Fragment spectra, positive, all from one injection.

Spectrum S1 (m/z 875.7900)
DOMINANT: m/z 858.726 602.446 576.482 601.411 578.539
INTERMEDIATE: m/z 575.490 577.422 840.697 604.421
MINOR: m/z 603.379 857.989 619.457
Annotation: Ion formula probably C55H104NO6+. The selected precursor is its M+1 isotope peak. tR 10.3 min.

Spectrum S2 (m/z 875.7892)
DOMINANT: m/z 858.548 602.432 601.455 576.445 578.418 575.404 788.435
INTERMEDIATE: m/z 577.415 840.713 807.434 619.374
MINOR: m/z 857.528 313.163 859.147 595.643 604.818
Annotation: Ion formula probably C55H104NO6+. The selected precursor is its M+1 isotope peak. tR 11.3 min.

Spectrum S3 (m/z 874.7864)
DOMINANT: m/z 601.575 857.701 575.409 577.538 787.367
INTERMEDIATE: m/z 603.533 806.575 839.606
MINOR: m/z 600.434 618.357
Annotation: Ion formula probably C55H104NO6+. Some main peaks are unassigned, so the spectrum may be mixed. tR 11.4 min.

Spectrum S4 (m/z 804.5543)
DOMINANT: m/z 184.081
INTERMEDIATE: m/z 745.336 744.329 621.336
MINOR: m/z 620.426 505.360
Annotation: Ion formula probably C46H79NO8P+. This scan alone may not settle the call. tR 11.5 min.

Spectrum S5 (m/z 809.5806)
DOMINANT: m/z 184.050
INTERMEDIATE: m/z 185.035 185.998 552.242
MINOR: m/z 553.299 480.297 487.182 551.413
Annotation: Ion formula probably C45H82N2O8P+. This scan alone may not settle the call. (p = 0.71). tR 12.4 min.

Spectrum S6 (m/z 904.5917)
DOMINANT: m/z 604.540 [C35H75NO4P+] 603.514
INTERMEDIATE: m/z 886.639 844.393 605.369 [C27H58O12P+] 606.661 [C41H84NO+] 478.426 [C30H56NO3+] 845.489
MINOR: m/z 602.646 576.813 630.642 623.497 339.410 836.405
Annotation: Ion formula probably C47H87NO13P+. (p = 0.43). tR 12.7 min.

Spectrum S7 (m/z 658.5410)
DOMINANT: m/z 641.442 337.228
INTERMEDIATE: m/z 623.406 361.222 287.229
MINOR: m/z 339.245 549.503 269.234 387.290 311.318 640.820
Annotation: Ion formula probably C39H73NNaO5+. Another ion of the same compound would help confirm this. Some main peaks are unassigned, so the spectrum may be mixed. tR 14.7 min.

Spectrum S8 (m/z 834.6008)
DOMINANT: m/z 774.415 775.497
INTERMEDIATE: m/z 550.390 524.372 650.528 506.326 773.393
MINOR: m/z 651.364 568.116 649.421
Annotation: Ion formula probably C46H86NNaO8P+. Another ion of the same compound would help confirm this. Some main peaks are unassigned, so the spectrum may be mixed. tR 14.9 min.

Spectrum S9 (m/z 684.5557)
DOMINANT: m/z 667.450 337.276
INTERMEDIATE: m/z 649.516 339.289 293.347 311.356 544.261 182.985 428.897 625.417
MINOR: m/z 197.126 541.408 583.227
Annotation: Ion formula probably C43H74NO5+. Some main peaks are unassigned, so the spectrum may be mixed. tR 15.3 min.

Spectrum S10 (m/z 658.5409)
DOMINANT: m/z 313.190 641.424
INTERMEDIATE: m/z 311.222 [C18H31O4+] 293.173 385.204 623.390
MINOR: m/z 269.216
Annotation: Ion formula probably C39H73NNaO5+. Another ion of the same compound would help confirm this. (p = 0.61). tR 15.8 min.

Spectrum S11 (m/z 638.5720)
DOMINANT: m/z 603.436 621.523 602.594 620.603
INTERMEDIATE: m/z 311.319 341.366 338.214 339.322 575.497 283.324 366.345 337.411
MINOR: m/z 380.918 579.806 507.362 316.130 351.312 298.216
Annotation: Ion formula probably C39H76NO5+. Some main peaks are unassigned, so the spectrum may be mixed. tR 16.1 min.

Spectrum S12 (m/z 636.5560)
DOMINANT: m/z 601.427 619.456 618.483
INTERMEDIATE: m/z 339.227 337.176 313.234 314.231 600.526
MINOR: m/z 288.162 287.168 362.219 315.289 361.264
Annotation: Ion formula probably C39H74NO5+. This scan alone may not settle the call. Some main peaks are unassigned, so the spectrum may be mixed. tR 16.1 min.

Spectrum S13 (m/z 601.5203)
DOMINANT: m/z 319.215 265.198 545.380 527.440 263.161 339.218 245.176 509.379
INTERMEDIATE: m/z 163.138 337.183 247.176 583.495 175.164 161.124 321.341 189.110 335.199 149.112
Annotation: Ion formula probably C39H69O4+. Some main peaks are unassigned, so the spectrum may be mixed. tR 16.4 min.

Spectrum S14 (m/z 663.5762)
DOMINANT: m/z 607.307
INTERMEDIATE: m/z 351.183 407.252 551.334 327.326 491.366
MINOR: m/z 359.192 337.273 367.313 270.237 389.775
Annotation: Ion formula probably C41H76NO5+. The selected precursor is its M+1 isotope peak. tR 17.1 min.

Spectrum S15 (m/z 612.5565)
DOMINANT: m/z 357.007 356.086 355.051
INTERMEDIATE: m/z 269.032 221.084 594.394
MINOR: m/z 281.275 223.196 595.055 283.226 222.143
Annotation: Ion formula probably C37H74NO5+. This scan alone may not settle the call. Some main peaks are unassigned, so the spectrum may be mixed. tR 17.2 min.

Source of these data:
Sample origin: Mus musculus
Acquired on: LTQ-FT Thermo Scientific
Sample: treatment: fasted, normal chow diet; genotype: wild type; material: hepatocyte lipid droplets; method: phospholipid positive mode LC-MS, FT-ICR
Project: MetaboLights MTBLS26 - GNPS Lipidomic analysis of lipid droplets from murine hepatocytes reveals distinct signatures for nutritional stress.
